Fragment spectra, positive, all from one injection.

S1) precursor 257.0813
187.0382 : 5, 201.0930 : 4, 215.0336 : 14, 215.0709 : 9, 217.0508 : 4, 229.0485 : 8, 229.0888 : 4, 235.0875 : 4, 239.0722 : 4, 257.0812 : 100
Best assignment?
The ion is C15H13O4+. A better scan would help confirm this. It comes off at 425 s.

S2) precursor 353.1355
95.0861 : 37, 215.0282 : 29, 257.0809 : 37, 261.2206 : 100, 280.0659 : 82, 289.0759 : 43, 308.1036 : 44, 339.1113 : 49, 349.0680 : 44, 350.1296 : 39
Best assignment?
Best ion formula, uncertain: C16H21N2O7+. This spectrum alone may not be enough to confirm it. Some main peaks are unassigned, so the spectrum may be mixed. It comes off at 423 s.

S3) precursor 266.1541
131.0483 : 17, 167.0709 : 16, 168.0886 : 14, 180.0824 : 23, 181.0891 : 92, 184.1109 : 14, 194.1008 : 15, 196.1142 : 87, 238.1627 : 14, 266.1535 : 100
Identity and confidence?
Best ion formula, uncertain: C18H20NO+. It comes off at 428 s.

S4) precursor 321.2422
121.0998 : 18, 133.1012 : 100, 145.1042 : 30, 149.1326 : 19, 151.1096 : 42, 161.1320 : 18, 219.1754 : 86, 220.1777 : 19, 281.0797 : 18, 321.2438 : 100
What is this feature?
Fragments with one fitting formula: 149.1326 C11H17+, 133.1012 C10H13+. It comes off at 436 s.

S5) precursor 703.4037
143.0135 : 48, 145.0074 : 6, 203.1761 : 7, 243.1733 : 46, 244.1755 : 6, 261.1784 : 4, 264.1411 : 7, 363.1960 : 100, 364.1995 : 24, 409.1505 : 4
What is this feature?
Best ion formula, uncertain: C38H64NaO6S2+. Estimated probability 0.65. It comes off at 429 s.
Annotated peaks: 409.1505: C21H29O4S2+

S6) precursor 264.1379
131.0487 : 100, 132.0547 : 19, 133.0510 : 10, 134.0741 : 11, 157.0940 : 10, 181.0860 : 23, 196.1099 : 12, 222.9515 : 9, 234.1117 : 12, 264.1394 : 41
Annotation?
Best ion formula, uncertain: C18H18NO+. A better scan would help confirm this. Estimated probability 0.85. It comes off at 431 s.
Annotated peaks: 264.1394: precursor; 131.0487: C9H7O+ (C9H11N lost)

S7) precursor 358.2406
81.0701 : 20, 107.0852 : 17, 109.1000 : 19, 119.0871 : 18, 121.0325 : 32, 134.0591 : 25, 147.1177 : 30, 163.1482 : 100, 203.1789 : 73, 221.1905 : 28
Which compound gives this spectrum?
Fragments with one fitting formula: 163.1482 C12H19+, 107.0852 C8H11+, 81.0701 C6H9+. It comes off at 428 s.

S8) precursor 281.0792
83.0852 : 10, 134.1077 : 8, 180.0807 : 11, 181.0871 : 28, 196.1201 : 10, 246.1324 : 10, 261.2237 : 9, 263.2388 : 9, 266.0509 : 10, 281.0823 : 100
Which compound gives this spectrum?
Fragments with one fitting formula: 83.0852 C6H11+. It comes off at 433 s.

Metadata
Species: Citrus sinensis
Instrument: maXis 4G
Study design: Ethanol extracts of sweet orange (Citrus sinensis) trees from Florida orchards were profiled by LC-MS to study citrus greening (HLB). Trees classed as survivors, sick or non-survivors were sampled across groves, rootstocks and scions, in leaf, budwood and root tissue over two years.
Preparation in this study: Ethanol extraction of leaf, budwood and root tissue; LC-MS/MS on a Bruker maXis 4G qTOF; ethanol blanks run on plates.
Health: Sick
Extract: ethanol
Strain: Valencia scion
Disease rating: 4
Material: Roots
Genotype: rootstock Swingle
Setting: orchard grove
Project: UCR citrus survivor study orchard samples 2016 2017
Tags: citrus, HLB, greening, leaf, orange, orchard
